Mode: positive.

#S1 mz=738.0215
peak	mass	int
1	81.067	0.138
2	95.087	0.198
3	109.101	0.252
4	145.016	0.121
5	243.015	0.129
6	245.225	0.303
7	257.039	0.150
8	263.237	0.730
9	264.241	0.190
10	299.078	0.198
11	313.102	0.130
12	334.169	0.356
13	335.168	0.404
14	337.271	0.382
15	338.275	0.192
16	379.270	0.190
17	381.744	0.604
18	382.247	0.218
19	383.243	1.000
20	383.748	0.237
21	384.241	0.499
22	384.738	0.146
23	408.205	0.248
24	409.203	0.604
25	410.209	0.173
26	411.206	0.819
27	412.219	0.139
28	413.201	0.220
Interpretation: Small ions: 109.101 C8H13+. Formula: undetermined. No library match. Elutes at 6.0 min.

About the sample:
Organism or sample type: Homo sapiens
MS platform: maXis
Extract: methanol-water (1:1)
Material: feces
Method: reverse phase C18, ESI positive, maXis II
Clinical group: liver cirrhosis
Title: twin study
MassIVE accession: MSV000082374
